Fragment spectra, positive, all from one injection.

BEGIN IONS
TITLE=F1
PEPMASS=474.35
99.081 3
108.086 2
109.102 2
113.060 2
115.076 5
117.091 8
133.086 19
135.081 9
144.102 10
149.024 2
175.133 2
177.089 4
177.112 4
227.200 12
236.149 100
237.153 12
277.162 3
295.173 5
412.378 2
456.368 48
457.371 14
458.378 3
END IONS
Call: By mass alone: 117.091 C6H13O2+. Observed at 1692 s.

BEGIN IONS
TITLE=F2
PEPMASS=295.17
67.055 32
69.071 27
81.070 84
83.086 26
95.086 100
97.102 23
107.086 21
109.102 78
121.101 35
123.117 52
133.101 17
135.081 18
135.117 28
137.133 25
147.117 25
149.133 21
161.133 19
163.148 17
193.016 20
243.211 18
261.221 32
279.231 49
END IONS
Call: By mass alone: 149.133 C11H17+, 147.117 C11H15+, 137.133 C10H17+, 135.117 C10H15+, 123.117 C9H15+, 121.101 C9H13+, 109.102 C8H13+, 107.086 C8H11+, 97.102 C7H13+, 95.086 C7H11+, 83.086 C6H11+, 81.070 C6H9+, 69.071 C5H9+, 67.055 C5H7+. Observed at 1692 s.

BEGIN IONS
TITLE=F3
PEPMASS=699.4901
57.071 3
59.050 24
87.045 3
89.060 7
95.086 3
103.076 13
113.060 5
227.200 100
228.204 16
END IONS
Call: By mass alone: 103.076 C5H11O2+, 89.060 C4H9O2+, 59.050 C3H7O+. Observed at 1698 s.

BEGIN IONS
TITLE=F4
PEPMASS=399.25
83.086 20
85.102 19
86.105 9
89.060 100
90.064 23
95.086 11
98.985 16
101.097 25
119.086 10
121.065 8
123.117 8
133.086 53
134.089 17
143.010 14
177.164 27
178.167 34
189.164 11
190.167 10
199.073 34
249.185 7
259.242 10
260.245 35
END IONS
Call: By mass alone: 123.117 C9H15+, 121.065 C8H9O+, 119.086 C9H11+, 101.097 C6H13O+, 95.086 C7H11+, 89.060 C4H9O2+, 85.102 C6H13+, 83.086 C6H11+. Commonly read as 89.060 (polyethylene glycol unit), though other structures fit. Observed at 1700 s.

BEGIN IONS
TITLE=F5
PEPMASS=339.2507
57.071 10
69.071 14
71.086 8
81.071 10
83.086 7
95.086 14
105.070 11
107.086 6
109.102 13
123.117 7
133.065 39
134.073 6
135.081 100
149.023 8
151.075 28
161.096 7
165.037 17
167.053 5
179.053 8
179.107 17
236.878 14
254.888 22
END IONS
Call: By mass alone: 123.117 C9H15+, 109.102 C8H13+, 107.086 C8H11+, 105.070 C8H9+, 95.086 C7H11+, 83.086 C6H11+, 81.071 C6H9+, 71.086 C5H11+, 69.071 C5H9+. Observed at 1698 s.

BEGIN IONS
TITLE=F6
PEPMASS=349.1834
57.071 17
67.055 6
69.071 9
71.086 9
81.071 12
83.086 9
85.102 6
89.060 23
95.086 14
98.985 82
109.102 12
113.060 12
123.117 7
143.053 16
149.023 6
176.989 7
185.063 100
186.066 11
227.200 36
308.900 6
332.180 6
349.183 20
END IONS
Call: By mass alone: 123.117 C9H15+, 113.060 C6H9O2+, 109.102 C8H13+, 95.086 C7H11+, 89.060 C4H9O2+, 85.102 C6H13+, 83.086 C6H11+, 81.071 C6H9+, 71.086 C5H11+, 69.071 C5H9+, 67.055 C5H7+, 57.071 C4H9+. Commonly read as 89.060 (polyethylene glycol unit), though other structures fit. Observed at 1692 s.

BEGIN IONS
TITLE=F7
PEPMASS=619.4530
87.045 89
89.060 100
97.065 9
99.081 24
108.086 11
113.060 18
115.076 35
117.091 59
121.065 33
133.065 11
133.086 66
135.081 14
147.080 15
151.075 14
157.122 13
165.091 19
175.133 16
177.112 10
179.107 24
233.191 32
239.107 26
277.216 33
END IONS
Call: By mass alone: 135.081 C9H11O+, 121.065 C8H9O+, 117.091 C6H13O2+, 115.076 C6H11O2+, 113.060 C6H9O2+, 99.081 C6H11O+, 97.065 C6H9O+, 89.060 C4H9O2+, 87.045 C4H7O2+. Commonly read as 89.060 (polyethylene glycol unit), though other structures fit. Observed at 1694 s.

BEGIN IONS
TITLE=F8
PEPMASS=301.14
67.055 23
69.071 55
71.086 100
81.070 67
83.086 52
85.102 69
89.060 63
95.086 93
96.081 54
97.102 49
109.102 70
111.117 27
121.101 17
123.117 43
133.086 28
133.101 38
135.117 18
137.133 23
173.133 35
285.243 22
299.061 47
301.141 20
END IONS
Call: By mass alone: 137.133 C10H17+, 135.117 C10H15+, 123.117 C9H15+, 121.101 C9H13+, 111.117 C8H15+, 109.102 C8H13+, 97.102 C7H13+, 96.081 C6H10N+, 95.086 C7H11+, 89.060 C4H9O2+, 85.102 C6H13+, 83.086 C6H11+, 81.070 C6H9+, 71.086 C5H11+, 69.071 C5H9+, 67.055 C5H7+. Commonly read as 89.060 (polyethylene glycol unit), though other structures fit. Observed at 1699 s.

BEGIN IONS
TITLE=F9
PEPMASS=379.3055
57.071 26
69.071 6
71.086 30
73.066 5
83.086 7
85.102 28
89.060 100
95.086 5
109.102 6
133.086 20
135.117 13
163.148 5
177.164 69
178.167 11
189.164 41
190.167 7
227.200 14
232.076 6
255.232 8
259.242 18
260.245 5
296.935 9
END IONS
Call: By mass alone: 135.117 C10H15+, 109.102 C8H13+, 95.086 C7H11+, 89.060 C4H9O2+, 85.102 C6H13+, 83.086 C6H11+, 73.066 C4H9O+, 71.086 C5H11+, 69.071 C5H9+, 57.071 C4H9+. Commonly read as 89.060 (polyethylene glycol unit), though other structures fit. Observed at 1696 s.

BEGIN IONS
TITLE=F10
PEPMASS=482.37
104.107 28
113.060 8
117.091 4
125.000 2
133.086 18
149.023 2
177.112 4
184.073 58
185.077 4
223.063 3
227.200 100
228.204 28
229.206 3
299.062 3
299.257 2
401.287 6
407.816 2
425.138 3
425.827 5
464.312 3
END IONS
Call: By mass alone: 113.060 C6H9O2+, 104.107 C5H14NO+. Commonly read as 104.107 (choline), though other structures fit. Observed at 1702 s.

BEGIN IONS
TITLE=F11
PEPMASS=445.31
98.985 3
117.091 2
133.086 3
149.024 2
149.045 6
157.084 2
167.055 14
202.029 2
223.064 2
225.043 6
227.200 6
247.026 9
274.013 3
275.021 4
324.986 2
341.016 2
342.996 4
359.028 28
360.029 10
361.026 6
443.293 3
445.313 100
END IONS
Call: By mass alone: 117.091 C6H13O2+. Observed at 1691 s.

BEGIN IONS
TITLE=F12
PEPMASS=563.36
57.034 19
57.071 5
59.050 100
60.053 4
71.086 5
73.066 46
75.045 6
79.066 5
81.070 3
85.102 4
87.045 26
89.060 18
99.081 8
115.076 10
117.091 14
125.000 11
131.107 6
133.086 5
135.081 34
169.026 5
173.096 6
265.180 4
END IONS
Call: By mass alone: 131.107 C7H15O2+, 117.091 C6H13O2+, 115.076 C6H11O2+, 99.081 C6H11O+, 89.060 C4H9O2+, 87.045 C4H7O2+, 75.045 C3H7O2+, 73.066 C4H9O+, 59.050 C3H7O+. Commonly read as 89.060 (polyethylene glycol unit), though other structures fit. Observed at 1698 s.

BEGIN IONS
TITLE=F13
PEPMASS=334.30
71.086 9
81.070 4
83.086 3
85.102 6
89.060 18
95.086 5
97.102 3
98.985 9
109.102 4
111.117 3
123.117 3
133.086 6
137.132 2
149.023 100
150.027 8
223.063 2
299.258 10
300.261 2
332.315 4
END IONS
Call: By mass alone: 95.086 C7H11+, 89.060 C4H9O2+, 85.102 C6H13+, 71.086 C5H11+. Commonly read as 89.060 (polyethylene glycol unit), though other structures fit. Observed at 1703 s.

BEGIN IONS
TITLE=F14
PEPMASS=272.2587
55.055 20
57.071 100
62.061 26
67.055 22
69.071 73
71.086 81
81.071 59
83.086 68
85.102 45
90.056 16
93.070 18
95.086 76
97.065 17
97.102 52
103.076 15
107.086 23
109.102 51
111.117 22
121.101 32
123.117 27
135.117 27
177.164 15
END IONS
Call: By mass alone: 111.117 C8H15+, 103.076 C5H11O2+, 97.102 C7H13+, 90.056 C3H8NO2+, 85.102 C6H13+, 83.086 C6H11+, 71.086 C5H11+, 69.071 C5H9+, 67.055 C5H7+, 62.061 C2H8NO+. Observed at 1697 s.

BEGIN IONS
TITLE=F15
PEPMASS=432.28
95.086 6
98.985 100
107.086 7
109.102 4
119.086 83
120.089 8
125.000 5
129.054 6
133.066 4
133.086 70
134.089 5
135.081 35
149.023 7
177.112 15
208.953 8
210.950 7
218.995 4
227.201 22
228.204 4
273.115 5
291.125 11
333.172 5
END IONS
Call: By mass alone: 119.086 C9H11+, 107.086 C8H11+, 95.086 C7H11+. Observed at 1692 s.

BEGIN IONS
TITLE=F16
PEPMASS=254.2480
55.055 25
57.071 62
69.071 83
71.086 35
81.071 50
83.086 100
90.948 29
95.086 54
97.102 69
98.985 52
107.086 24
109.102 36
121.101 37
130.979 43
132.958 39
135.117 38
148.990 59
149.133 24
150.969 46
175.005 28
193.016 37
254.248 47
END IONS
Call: By mass alone: 109.102 C8H13+, 97.102 C7H13+, 95.086 C7H11+, 83.086 C6H11+, 81.071 C6H9+, 71.086 C5H11+, 69.071 C5H9+. Observed at 1699 s.

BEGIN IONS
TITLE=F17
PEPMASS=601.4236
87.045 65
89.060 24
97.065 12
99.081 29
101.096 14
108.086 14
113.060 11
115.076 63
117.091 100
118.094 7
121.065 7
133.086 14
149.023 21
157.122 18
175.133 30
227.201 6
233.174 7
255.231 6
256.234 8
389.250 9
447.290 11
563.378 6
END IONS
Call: By mass alone: 121.065 C8H9O+, 117.091 C6H13O2+, 115.076 C6H11O2+, 113.060 C6H9O2+, 101.096 C6H13O+, 99.081 C6H11O+, 97.065 C6H9O+, 89.060 C4H9O2+, 87.045 C4H7O2+. Commonly read as 89.060 (polyethylene glycol unit), though other structures fit. Observed at 1692 s.

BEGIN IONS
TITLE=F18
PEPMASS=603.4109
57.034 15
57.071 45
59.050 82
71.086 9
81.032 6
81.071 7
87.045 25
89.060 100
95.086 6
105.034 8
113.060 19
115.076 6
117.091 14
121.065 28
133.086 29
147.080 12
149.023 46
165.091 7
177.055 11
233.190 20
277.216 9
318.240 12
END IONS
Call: By mass alone: 121.065 C8H9O+, 117.091 C6H13O2+, 115.076 C6H11O2+, 113.060 C6H9O2+, 95.086 C7H11+, 89.060 C4H9O2+, 87.045 C4H7O2+, 81.071 C6H9+, 71.086 C5H11+, 59.050 C3H7O+, 57.071 C4H9+. Commonly read as 89.060 (polyethylene glycol unit), though other structures fit. Observed at 1698 s.

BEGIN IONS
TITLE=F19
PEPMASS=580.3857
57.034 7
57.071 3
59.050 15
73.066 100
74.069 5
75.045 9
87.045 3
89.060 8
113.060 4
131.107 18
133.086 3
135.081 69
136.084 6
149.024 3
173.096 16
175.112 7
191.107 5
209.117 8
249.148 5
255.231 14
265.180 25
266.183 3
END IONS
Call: By mass alone: 131.107 C7H15O2+, 89.060 C4H9O2+, 75.045 C3H7O2+, 73.066 C4H9O+, 59.050 C3H7O+, 57.034 C3H5O+. Observed at 1695 s.

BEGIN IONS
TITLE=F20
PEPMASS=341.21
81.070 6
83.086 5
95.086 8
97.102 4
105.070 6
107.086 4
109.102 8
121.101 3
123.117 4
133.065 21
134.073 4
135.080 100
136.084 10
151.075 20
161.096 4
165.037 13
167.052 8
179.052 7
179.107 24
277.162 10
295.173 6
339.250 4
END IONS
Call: By mass alone: 109.102 C8H13+, 105.070 C8H9+, 95.086 C7H11+, 81.070 C6H9+. Observed at 1703 s.

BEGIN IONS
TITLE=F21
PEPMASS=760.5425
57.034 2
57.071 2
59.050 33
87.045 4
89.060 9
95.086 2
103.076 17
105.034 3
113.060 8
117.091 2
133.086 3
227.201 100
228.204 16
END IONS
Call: By mass alone: 113.060 C6H9O2+, 103.076 C5H11O2+, 89.060 C4H9O2+, 59.050 C3H7O+. Observed at 1694 s.

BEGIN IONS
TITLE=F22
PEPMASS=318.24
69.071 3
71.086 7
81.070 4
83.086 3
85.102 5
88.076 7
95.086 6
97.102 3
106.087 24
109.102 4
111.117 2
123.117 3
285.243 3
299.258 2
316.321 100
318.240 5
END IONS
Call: By mass alone: 106.087 C4H12NO2+, 95.086 C7H11+, 88.076 C4H10NO+, 71.086 C5H11+. Observed at 1701 s.

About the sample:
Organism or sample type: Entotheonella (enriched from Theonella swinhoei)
Acquired on: Q Exactive
Preparation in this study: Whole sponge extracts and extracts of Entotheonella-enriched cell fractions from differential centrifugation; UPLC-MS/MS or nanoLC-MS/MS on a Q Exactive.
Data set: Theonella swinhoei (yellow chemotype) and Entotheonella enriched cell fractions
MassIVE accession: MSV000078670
